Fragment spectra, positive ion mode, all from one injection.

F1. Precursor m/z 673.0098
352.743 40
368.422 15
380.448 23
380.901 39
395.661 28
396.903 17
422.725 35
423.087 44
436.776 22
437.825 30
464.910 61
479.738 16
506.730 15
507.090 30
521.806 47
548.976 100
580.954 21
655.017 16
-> Likely inorganic or metal-containing ion. (p = 0.65). Eluted at 53.8 min.

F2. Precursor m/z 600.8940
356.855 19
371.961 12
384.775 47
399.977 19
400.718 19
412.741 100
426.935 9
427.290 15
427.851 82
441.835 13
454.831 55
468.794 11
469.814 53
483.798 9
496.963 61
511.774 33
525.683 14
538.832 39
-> Likely inorganic or metal-containing ion. (p = 0.65). Eluted at 53.8 min.

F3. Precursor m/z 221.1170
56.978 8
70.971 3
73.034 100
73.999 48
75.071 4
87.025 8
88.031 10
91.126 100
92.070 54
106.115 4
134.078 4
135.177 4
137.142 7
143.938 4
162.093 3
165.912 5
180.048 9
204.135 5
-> Tentative composition C13H17O3+. This scan alone may not settle the call. Some main peaks are unassigned, so the spectrum may be mixed. Eluted at 53.9 min.

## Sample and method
Source: Homo sapiens
MS platform: Orbitrap Eclipse
Preparation in this study: NIST SRM 1950 plasma lipid extract, capillary nanoLC, nanoelectrospray, Orbitrap Eclipse; data-dependent MS/MS acquired in Orbitrap or linear ion trap.
Material: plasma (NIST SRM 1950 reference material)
Method: MS/MS in quadrupole linear ion trap
Dataset: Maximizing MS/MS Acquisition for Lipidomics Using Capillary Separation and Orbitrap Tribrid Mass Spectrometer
Keywords: lipidomics, nanoLC, tribrid instrument
